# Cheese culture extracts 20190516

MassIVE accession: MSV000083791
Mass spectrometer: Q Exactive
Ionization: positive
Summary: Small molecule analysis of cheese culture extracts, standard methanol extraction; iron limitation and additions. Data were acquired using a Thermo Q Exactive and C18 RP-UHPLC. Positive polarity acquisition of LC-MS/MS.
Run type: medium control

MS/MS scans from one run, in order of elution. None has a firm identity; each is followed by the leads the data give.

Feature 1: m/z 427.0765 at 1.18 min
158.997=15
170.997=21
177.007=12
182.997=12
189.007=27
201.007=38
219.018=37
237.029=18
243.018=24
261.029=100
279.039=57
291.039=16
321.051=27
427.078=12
No confident formula. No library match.

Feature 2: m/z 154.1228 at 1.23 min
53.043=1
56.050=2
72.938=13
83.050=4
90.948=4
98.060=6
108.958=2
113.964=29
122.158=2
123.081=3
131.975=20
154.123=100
Composition C9H16NO+; not identified further.

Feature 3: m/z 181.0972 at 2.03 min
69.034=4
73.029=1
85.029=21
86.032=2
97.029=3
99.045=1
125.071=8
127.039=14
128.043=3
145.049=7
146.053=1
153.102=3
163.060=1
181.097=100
Neutral losses: CO to 153.102. Fragments with one fitting formula: 153.102 C8H13N2O+, 125.071 C6H9N2O+, 99.045 C5H7O2+, 97.029 C5H5O2+, 85.029 C4H5O2+, 73.029 C3H5O2+, 69.034 C4H5O+. No confident formula. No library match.

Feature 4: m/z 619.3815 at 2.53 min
70.065=52 C4H8N+
84.081=100 C5H10N+
86.097=9 C5H12N+
101.108=24 C5H13N2+
129.102=36 C6H13N2O+
183.149=12 C10H19N2O+
197.165=35 C11H21N2O+
210.160=11 C11H20N3O+
279.134=47 C14H19N2O4+
313.261=12 C16H33N4O2+
323.246=21 C19H33NO3+•
341.255=33 C17H33N4O3+
392.219=7 C20H30N3O5+
619.382=8 C31H51N6O7+ (precursor)
Tentatively CCC(C)C(NC(=O)C(NC(=O)C(N)CCCCN)C(C)C)C(=O)N1CCCC1C(=O)NC(Cc1ccc(O)cc1)C(=O)O or a related isomer (C31H50N6O7, [M+H]+).
Possible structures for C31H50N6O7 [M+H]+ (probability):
CCC(C)C(NC(=O)C(NC(=O)C(N)CCCCN)C(C)C)C(=O)N1CCCC1C(=O)NC(Cc1ccc(O)cc1)C(=O)O 0.11
not listed 0.89

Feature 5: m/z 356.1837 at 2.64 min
60.081=3
71.086=2
81.905=2
86.097=16 C5H12N+
99.080=2
104.107=87 C5H14NO+
125.000=4 C2H6O4P+
137.957=2
149.021=2
173.118=9 C9H17O3+
184.073=100 C5H15NO4P+
338.174=7 C14H29NO6P+ (loss of H2O)
356.183=16 C14H31NO7P+ (precursor)
Likely the lipid LPC 6:0 (C14H30NO7P, [M+H]+).

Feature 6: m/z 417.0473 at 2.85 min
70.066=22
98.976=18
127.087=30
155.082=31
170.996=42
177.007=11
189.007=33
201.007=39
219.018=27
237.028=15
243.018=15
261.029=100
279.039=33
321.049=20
Fragments with one fitting formula: 155.082 C7H11N2O2+, 127.087 C6H11N2O+, 70.066 C4H8N+. Commonly read as 70.066 (proline immonium), though other structures fit. Formula candidates: C12H15N6O7P2+ 0.10. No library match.

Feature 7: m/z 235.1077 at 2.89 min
68.026=4
101.080=4
107.961=4
147.091=5 C9H11N2+ (loss of C3H4O3)
189.102=7 C11H13N2O+ (loss of CH2O2)
191.082=45 C10H11N2O2+ (loss of C2H4O)
217.098=60 C12H13N2O2+ (loss of H2O)
217.869=5
235.108=100 C12H15N2O3+ (precursor)
[M+H]+ of C12H14N2O3; best candidate, uncertain: 4-(2-hydroxyethyl)-6,7-dimethyl-1H-quinoxaline-2,3-dione, Cc1cc2[nH]c(=O)c(=O)n(CCO)c2cc1C.
Possible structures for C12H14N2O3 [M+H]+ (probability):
4-(2-hydroxyethyl)-6,7-dimethyl-1H-quinoxaline-2,3-dione, Cc1cc2[nH]c(=O)c(=O)n(CCO)c2cc1C 0.54
not listed 0.46

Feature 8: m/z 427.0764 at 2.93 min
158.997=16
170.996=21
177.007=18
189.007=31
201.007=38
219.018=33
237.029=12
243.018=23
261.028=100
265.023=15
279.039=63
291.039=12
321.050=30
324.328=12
Neutral losses: C6H10O5 to 265.023. No confident formula. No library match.

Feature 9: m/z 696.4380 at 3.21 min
58.004=4
87.044=14 C4H7O2+
89.060=100 C4H9O2+
133.086=60 C6H13O3+
156.880=5
167.002=5
177.112=10 C8H17O4+
222.851=6
330.119=6 C14H20NO8+
[M+NH4]+ of C30H62O16, probably HO-PEG15-OH, OCCOCCOCCOCCOCCOCCOCCOCCOCCOCCOCCOCCOCCOCCOCCO.
Possible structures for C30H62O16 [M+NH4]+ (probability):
HO-PEG15-OH, OCCOCCOCCOCCOCCOCCOCCOCCOCCOCCOCCOCCOCCOCCOCCO 0.88
not listed 0.12

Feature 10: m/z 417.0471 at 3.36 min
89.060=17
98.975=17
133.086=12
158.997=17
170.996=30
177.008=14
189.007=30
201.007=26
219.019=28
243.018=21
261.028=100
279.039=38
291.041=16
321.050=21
Fragments with one fitting formula: 133.086 C6H13O3+, 89.060 C4H9O2+. Commonly read as 89.060 (polyethylene glycol unit), though other structures fit. No confident formula. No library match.

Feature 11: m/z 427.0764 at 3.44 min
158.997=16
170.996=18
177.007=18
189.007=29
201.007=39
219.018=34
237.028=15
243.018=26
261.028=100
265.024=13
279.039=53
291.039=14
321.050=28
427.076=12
Neutral losses: C6H10O5 to 265.024. No confident formula. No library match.

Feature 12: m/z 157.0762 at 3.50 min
74.931=2
130.065=35 C9H8N+ (loss of HCN)
131.069=1
140.050=2 C10H6N+ (loss of NH3)
157.076=100 C10H9N2+ (precursor)
Likely formula C10H8N2 ([M+H]+, ion C10H9N2+).

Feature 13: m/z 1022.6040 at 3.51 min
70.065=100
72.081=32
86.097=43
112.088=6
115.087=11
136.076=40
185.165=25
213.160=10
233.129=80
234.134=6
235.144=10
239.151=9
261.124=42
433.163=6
Fragments with one fitting formula: 136.076 C8H10NO+, 115.087 C5H11N2O+, 86.097 C5H12N+, 72.081 C4H10N+, 70.065 C4H8N+. Commonly read as 136.076 (tyrosine immonium), 86.097 (leucine or isoleucine immonium), 70.065 (proline immonium), though other structures fit. No confident formula. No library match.

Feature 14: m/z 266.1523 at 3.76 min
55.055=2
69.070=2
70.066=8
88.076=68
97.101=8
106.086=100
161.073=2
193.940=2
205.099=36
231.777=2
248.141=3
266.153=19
Fragments with one fitting formula: 106.086 C4H12NO2+, 97.101 C7H13+, 88.076 C4H10NO+, 70.066 C4H8N+. No confident formula. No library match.

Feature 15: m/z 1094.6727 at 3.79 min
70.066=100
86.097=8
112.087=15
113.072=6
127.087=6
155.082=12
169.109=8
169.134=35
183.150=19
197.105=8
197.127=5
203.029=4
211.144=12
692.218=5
Fragments with one fitting formula: 169.134 C9H17N2O+, 169.109 C7H13N4O+, 155.082 C7H11N2O2+, 127.087 C6H11N2O+, 113.072 C5H9N2O+, 112.087 C5H10N3+, 86.097 C5H12N+, 70.066 C4H8N+. Commonly read as 70.066 (proline immonium), though other structures fit. No confident formula. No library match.

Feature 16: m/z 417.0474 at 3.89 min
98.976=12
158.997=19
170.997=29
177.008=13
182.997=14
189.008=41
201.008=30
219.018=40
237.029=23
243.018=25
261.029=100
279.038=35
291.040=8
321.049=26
No confident formula. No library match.

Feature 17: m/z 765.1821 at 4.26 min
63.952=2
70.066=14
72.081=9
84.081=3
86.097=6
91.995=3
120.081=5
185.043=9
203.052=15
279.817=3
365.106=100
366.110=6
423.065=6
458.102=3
Fragments with one fitting formula: 120.081 C8H10N+, 86.097 C5H12N+, 72.081 C4H10N+, 70.066 C4H8N+. No confident formula. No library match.

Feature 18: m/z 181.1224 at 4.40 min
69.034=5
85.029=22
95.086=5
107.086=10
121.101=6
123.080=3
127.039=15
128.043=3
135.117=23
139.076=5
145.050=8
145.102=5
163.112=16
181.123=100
Neutral losses: H2O to 163.112, 2 H2O to 145.102, CH2O2 to 135.117, C2H4O2 to 121.101. Formula candidates: C11H17O2+ 0.94. Under C11H17O2+: assigned ions: 163.112 C11H15O+, 145.102 C11H13+, 139.076 C8H11O2+, 135.117 C10H15+, 123.080 C8H11O+, 121.101 C9H13+, 107.086 C8H11+, 95.086 C7H11+, 85.029 C4H5O2+, 69.034 C4H5O+. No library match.

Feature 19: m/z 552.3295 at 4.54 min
60.081=5 C3H10N+
71.086=4
86.097=18 C5H12N+
89.060=3
104.107=71 C5H14NO+
125.000=6 C2H6O4P+
135.080=4
178.209=2
184.074=100 C5H15NO4P+
500.114=3
537.903=2
539.775=3
546.128=3
552.330=8 C26H51NO9P+ (precursor)
A weak lead: LPC 18:2;O2, C26H50NO9P, [M+H]+.

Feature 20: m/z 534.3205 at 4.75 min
60.081=5 C3H10N+
86.097=15 C5H12N+
91.870=5
102.973=3
104.107=69 C5H14NO+
105.110=4
125.000=5 C2H6O4P+
184.074=100 C5H15NO4P+
198.025=3
207.888=3
252.846=3
279.890=4
516.310=10 C26H47NO7P+ (loss of H2O)
521.225=4
Likely the lipid PC 18:2 (C26H48NO8P, [M+H]+).

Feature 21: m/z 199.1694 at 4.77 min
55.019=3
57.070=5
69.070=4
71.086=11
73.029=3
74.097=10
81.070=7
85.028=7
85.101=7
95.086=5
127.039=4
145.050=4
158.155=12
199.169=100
Fragments with one fitting formula: 95.086 C7H11+, 85.101 C6H13+, 85.028 C4H5O2+, 81.070 C6H9+, 73.029 C3H5O2+, 71.086 C5H11+, 69.070 C5H9+, 57.070 C4H9+. No confident formula. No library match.

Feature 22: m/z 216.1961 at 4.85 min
57.071=9 C4H9+
62.060=100 C2H8NO+
71.086=11 C5H11+
199.169=28 C12H23O2+ (loss of NH3)
216.198=8 C12H26NO2+ (precursor)
[M+H]+ of C12H25NO2; best candidate, uncertain: NAE 10:0, CCCCCCCCCC(=O)NCCO. Class: Organonitrogen compounds.
Possible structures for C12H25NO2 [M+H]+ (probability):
NAE 10:0, CCCCCCCCCC(=O)NCCO 0.65
1-(2-hydroxyethylamino)dec-1-en-2-ol, CCCCCCCCC(O)=CNCCO 0.03
not listed 0.32

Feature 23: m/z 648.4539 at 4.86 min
54.037=3
59.050=4
73.065=7 C4H9O+
85.101=36 C6H13+
87.044=9 C4H7O2+
89.060=100 C4H9O2+
117.091=6 C6H13O2+
129.127=9 C8H17O+
133.086=45 C6H13O3+
173.155=13 C10H21O2+
177.113=11 C8H17O4+
286.706=4
311.387=5
436.189=4
[M+NH4]+ of C30H62O13; best candidate, uncertain: CCCCCCOCCOCCOCCOCCOCCOCCOCCOCCOCCOCCOCCOCCO. Class: Organooxygen compounds.
Possible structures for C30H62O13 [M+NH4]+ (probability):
CCCCCCOCCOCCOCCOCCOCCOCCOCCOCCOCCOCCOCCOCCO 0.53
CCC(C)CCOCCOCCOCCOCCOCCOCCOCCOCCOCCOCCOCCOCCO (in silico) 0.03
not listed 0.44

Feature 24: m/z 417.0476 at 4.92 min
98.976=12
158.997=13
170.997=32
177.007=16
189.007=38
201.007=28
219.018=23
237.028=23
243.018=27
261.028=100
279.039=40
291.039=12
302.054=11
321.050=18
No confident formula. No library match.

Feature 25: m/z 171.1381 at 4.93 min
55.055=14 C4H7+
57.070=16 C4H9+
69.070=69 C5H9+
72.045=68
81.070=19 C6H9+ (loss of C4H10O2)
83.086=32 C6H11+ (loss of C4H8O2)
88.953=22
89.071=100
93.070=16 C7H9+ (loss of C3H10O2)
97.065=13 C6H9O+ (loss of C4H10O)
107.086=26 C8H11+ (loss of C2H8O2)
135.117=30 C10H15+ (loss of 2 H2O)
148.977=32
153.128=26 C10H17O+ (loss of H2O)
Likely formula C10H18O2 ([M+H]+, ion C10H19O2+).
Possible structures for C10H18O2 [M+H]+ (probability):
3-hexenyl butyrate, CCC=CCCOC(=O)CCC 0.23
delta-Decalactone, CCCCCC1CCCC(=O)O1 0.10
Citronellic acid, CC(C)=CCCC(C)CC(=O)O 0.06
3Z-Hexenyl isobutyrate, CCC=CCCOC(=O)C(C)C 0.04
not listed 0.57

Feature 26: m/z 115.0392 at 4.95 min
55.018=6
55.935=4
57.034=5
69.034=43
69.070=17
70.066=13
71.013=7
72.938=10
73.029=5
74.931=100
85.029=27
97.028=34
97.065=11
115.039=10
Neutral losses: H2O to 97.028, CH2O to 85.029, CH2O2 to 69.034. Fragments with one fitting formula: 97.028 C5H5O2+, 85.029 C4H5O2+, 73.029 C3H5O2+, 71.013 C3H3O2+, 69.034 C4H5O+, 57.034 C3H5O+, 55.018 C3H3O+. No confident formula. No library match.

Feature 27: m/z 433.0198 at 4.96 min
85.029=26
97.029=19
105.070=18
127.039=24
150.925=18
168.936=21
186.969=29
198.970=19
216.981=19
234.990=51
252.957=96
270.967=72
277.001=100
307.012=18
Neutral losses: C6H10O5 to 270.967, C6H12O6 to 252.957. Fragments with one fitting formula: 127.039 C6H7O3+, 105.070 C8H9+, 97.029 C5H5O2+, 85.029 C4H5O2+. Formula candidates: C14H18KO11S+ 0.14. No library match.

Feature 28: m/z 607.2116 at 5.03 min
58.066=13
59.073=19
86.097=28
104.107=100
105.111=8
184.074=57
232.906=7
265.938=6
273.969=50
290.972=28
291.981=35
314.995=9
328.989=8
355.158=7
Fragments with one fitting formula: 104.107 C5H14NO+, 86.097 C5H12N+, 58.066 C3H8N+. Commonly read as 104.107 (choline), though other structures fit. No confident formula. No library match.

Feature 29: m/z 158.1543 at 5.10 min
55.935=3
57.070=12 C4H9+
57.974=2
76.928=8
76.933=2
91.864=2
97.008=2
102.091=32 C5H12NO+ (loss of C4H8)
125.002=2
158.154=100 C9H20NO+ (precursor)
Likely formula C9H19NO ([M+H]+, ion C9H20NO+). This scan alone may not settle the call.
Possible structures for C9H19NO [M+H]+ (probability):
N,N-dibutylformamide, CCCCN(C=O)CCCC 0.33
N-tert-butyl-2,2-dimethylpropanamide, CC(C)(C)NC(=O)C(C)(C)C 0.03
not listed 0.64
